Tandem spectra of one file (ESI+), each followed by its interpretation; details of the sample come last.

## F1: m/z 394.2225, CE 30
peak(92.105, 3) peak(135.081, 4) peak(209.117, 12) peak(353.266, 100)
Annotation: Ion formula C21H32NO6+; adduct and structure open. This scan alone may not settle the call. Some main peaks are unassigned, so the spectrum may be mixed. RT 1.9 min.

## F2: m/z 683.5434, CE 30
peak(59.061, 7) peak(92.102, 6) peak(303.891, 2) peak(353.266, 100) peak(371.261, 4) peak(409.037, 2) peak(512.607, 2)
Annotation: Ion formula C38H76NaO8+; adduct and structure open. Another ion of the same compound would help confirm this. RT 2.0 min.

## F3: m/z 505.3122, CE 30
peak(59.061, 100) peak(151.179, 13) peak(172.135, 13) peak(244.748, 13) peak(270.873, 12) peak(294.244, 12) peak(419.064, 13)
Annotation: Low-mass fragments fit 59.061 C2H7N2+. RT 2.0 min.

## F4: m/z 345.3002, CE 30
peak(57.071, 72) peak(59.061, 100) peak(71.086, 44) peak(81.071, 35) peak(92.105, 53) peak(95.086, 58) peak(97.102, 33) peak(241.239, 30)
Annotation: Likely formula C20H40O4 ([M+H]+, ion C20H41O4+). RT 2.1 min.
Peaks:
  57.071 C4H9+
  71.086 C5H11+
  81.071 C6H9+
  95.086 C7H11+
  97.102 C7H13+

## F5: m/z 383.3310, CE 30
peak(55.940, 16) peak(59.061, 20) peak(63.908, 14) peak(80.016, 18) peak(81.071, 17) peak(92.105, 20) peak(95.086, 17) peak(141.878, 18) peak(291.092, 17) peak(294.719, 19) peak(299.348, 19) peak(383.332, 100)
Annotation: Best ion formula, uncertain: C27H43O+. Another ion of the same compound would help confirm this. Some main peaks are unassigned, so the spectrum may be mixed. The spectrum may be mixed. RT 2.1 min.

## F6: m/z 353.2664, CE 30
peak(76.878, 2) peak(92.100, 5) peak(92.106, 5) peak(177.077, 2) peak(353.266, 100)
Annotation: Ion formula C19H38NaO4+; adduct and structure open. Another ion of the same compound would help confirm this. RT 2.0 min.

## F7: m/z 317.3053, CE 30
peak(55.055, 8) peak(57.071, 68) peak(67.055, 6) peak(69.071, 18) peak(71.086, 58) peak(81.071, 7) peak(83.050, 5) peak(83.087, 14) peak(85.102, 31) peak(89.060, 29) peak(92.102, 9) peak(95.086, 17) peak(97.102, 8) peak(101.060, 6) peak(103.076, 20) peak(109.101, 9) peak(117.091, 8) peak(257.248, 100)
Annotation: Best ion formula, uncertain: C19H41O3+. RT 1.9 min.
Peaks:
  55.055 C4H7+
  57.071 C4H9+
  67.055 C5H7+
  69.071 C5H9+
  71.086 C5H11+
  81.071 C6H9+
  83.050 C5H7O+
  83.087 C6H11+
  85.102 C6H13+
  95.086 C7H11+
  97.102 C7H13+
  101.060 C5H9O2+
  103.076 C5H11O2+
  109.101 C8H13+
  117.091 C6H13O2+

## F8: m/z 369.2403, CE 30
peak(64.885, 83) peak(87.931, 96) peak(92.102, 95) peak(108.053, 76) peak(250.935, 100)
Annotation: Ion formula C19H38KO4+; adduct and structure open. Another ion of the same compound would help confirm this. Some main peaks are unassigned, so the spectrum may be mixed. RT 2.0 min.

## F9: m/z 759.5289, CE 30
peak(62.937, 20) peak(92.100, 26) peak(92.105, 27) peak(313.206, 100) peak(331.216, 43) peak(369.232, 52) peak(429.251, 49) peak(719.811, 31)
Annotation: Ranked ion formulas (unconfirmed): C40H76N2O9P+, score 0.21. RT 1.9 min.

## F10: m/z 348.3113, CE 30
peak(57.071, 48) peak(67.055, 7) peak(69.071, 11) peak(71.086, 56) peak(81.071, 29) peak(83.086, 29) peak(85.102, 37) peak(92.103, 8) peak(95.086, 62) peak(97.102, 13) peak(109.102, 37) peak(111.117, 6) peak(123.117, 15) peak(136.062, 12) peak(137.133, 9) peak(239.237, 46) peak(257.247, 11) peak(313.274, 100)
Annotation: Ion formula C19H42NO4+; adduct and structure open. Class: Glycerolipids. RT 1.9 min.
Peaks:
  57.071 C4H9+
  67.055 C5H7+
  69.071 C5H9+
  71.086 C5H11+
  81.071 C6H9+
  83.086 C6H11+
  85.102 C6H13+
  95.086 C7H11+
  97.102 C7H13+
  109.102 C8H13+
  111.117 C8H15+
  123.117 C9H15+
  137.133 C10H17+

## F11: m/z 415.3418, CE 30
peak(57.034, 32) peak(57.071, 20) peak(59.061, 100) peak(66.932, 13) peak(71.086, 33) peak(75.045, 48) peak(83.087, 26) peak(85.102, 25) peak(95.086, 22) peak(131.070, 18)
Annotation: Likely formula C24H46O5 ([M+H]+, ion C24H47O5+). Class: Glycerolipids. RT 2.1 min.
Peaks:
  57.034 C3H5O+
  57.071 C4H9+
  71.086 C5H11+
  75.045 C3H7O2+
  83.087 C6H11+
  85.102 C6H13+
  95.086 C7H11+
  131.070 C6H11O3+

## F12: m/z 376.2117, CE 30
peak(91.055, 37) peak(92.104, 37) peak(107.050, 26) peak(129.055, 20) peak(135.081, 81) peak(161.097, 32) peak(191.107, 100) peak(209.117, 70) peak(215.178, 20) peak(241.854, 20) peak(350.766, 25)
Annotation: Likely Bisphenol A (2,3-dihydroxypropyl) glycidyl ether, CC(C)(c1ccc(OCC(O)CO)cc1)c1ccc(OCC2CO2)cc1 (C21H26O5, [M+NH4]+). Class: Benzene and substituted derivatives. RT 1.9 min.
Chance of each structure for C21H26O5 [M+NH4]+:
  Bisphenol A (2,3-dihydroxypropyl) glycidyl ether, CC(C)(c1ccc(OCC(O)CO)cc1)c1ccc(OCC2CO2)cc1: 84%
  none of these: 16%
Peaks:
  91.055 C7H7+
  107.050 C7H7O+
  129.055 C6H9O3+
  135.081 C9H11O+
  161.097 C11H13O+
  191.107 C12H15O2+ from *C(C)(C)c1ccc(OCC2CO2)cc1

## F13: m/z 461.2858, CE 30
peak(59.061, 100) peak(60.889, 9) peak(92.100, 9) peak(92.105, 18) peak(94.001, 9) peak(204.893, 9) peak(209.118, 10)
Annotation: Low-mass fragments fit 59.061 C2H7N2+. Ranked ion formulas (unconfirmed): C22H41N2O8+, score 0.19. RT 2.0 min.

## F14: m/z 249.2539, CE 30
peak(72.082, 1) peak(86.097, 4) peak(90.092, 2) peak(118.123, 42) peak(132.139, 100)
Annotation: Low-mass fragments fit 132.139 C7H18NO+, 118.123 C6H16NO+. RT 1.9 min.

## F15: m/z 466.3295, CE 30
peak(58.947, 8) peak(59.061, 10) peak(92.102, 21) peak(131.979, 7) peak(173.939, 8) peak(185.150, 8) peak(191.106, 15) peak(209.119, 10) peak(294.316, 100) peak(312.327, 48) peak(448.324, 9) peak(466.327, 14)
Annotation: Best ion formula, uncertain: C23H49NO6P+. This scan alone may not settle the call. RT 1.9 min.

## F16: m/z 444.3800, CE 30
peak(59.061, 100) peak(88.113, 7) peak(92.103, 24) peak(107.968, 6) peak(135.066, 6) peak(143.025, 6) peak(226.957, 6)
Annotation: Ranked ion formulas (unconfirmed): C24H50N3O4+, score 0.50. Top candidate: [M+H]+ of C24H49N3O4. Under C24H50N3O4+: assigned ions: 135.066 C5H11O4+, 88.113 C5H14N+, 59.061 C2H7N2+. RT 2.0 min.

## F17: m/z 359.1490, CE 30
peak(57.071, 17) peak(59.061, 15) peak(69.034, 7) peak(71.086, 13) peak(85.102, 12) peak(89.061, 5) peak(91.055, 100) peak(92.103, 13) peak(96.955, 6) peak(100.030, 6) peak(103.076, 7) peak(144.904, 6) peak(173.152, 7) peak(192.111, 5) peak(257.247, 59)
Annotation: Low-mass fragments fit 91.055 C7H7+, 89.061 C4H9O2+, 85.102 C6H13+, 71.086 C5H11+, 69.034 C4H5O+, 59.061 C2H7N2+, 57.071 C4H9+. Often a marker: 91.055 (benzyl or tropylium); isomers are possible. RT 1.9 min.

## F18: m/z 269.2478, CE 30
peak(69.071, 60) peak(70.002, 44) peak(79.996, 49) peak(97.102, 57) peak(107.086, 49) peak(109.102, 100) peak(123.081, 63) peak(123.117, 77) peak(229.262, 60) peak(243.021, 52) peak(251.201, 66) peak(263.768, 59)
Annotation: Best ion formula, uncertain: C17H33O2+. The spectrum may be mixed. RT 2.0 min.
Chance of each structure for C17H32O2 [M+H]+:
  9Z-Pentadecenyl acetate, CCCCCC=CCCCCCCCCOC(C)=O: 16%
  10Z-Pentadecenyl acetate, CCCCC=CCCCCCCCCCOC(C)=O: 9%
  none of these: 75%
Peaks:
  69.071 C5H9+
  97.102 C7H13+
  107.086 C8H11+
  109.102 C8H13+
  123.081 C8H11O+
  123.117 C9H15+

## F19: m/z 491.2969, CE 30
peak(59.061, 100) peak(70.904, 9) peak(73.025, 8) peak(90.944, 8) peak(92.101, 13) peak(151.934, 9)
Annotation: Low-mass fragments fit 59.061 C2H7N2+. Ranked ion formulas (unconfirmed): C23H43N2O9+, score 0.13. RT 2.0 min.

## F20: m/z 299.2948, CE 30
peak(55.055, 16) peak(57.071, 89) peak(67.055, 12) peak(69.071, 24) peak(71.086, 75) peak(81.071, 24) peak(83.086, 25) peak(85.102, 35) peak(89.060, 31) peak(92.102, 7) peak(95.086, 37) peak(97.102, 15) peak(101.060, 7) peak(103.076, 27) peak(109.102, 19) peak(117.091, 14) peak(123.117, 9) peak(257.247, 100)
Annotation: Likely formula C19H38O2 ([M+H]+, ion C19H39O2+). Class: Fatty Acyls. RT 1.9 min.
Peaks:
  55.055 C4H7+
  57.071 C4H9+
  67.055 C5H7+
  69.071 C5H9+
  71.086 C5H11+
  81.071 C6H9+
  83.086 C6H11+
  85.102 C6H13+
  95.086 C7H11+
  97.102 C7H13+
  101.060 C5H9O2+
  103.076 C5H11O2+
  109.102 C8H13+
  117.091 C6H13O2+
  123.117 C9H15+

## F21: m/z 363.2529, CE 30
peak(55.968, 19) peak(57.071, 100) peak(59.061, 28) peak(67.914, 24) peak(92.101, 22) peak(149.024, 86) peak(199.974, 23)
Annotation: [M+H]+ of C22H34O4; a weak lead is Diheptyl phthalate, CCCCCCCOC(=O)c1ccccc1C(=O)OCCCCCCC or something close to it. This scan alone may not settle the call. RT 2.1 min.
Chance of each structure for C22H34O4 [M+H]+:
  Diisoheptyl phthalate, CC(C)CCCCOC(=O)c1ccccc1C(=O)OCCCCC(C)C: 14%
  Diheptyl phthalate, CCCCCCCOC(=O)c1ccccc1C(=O)OCCCCCCC: 7%
  none of these: 79%
Peaks:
  57.071 C4H9+
  149.024 C8H5O3+

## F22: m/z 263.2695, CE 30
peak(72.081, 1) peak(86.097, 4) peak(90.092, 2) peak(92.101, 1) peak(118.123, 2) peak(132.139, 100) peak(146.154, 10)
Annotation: Best ion formula, uncertain: C14H35N2O2+. This scan alone may not settle the call. RT 1.9 min.
Peaks:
  132.139 C7H18NO+
  146.154 C8H20NO+

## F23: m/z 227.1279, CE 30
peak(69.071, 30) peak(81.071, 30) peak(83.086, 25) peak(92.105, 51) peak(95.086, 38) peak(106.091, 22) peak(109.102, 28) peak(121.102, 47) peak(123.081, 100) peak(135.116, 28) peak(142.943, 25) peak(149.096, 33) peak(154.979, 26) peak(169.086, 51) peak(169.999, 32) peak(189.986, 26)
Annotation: Likely formula C12H18O4 ([M+H]+, ion C12H19O4+). The spectrum may be mixed. RT 2.0 min.
Chance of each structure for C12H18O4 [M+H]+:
  bis(prop-2-enyl) hexanedioate, C=CCOC(=O)CCCCC(=O)OCC=C: 40%
  bis(prop-2-enyl) 2-propylpropanedioate, C=CCOC(=O)C(CCC)C(=O)OCC=C: 7%
  none of these: 53%
Peaks:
  69.071 C5H9+
  81.071 C6H9+
  83.086 C6H11+
  95.086 C7H11+
  109.102 C8H13+
  121.102 C9H13+
  123.081 C8H11O+
  149.096 C10H13O+
  169.086 C9H13O3+

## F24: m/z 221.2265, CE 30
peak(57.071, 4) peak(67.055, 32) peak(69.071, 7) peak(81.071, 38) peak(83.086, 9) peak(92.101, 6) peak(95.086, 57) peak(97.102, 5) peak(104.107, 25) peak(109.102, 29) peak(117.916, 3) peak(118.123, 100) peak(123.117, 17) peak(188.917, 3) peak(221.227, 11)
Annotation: Ion formula C16H29+; adduct and structure open. RT 1.9 min.
Peaks:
  67.055 C5H7+
  69.071 C5H9+
  81.071 C6H9+
  83.086 C6H11+
  95.086 C7H11+
  97.102 C7H13+
  109.102 C8H13+
  123.117 C9H15+
  221.227 C16H29+ (precursor)

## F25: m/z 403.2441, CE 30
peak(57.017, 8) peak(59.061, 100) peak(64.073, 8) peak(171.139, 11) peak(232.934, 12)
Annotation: Low-mass fragments fit 171.139 C10H19O2+, 59.061 C2H7N2+. Ranked ion formulas (unconfirmed): C19H35N2O7+, score 0.43. The spectrum may be mixed. RT 2.1 min.

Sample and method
Source: Homo sapiens
MS platform: Thermo Q Exactive Orbitrap
Extract: methanol
Strain: A375
Material: melanoma cells
Method: positive ion mode, C18 reversed phase
Sample: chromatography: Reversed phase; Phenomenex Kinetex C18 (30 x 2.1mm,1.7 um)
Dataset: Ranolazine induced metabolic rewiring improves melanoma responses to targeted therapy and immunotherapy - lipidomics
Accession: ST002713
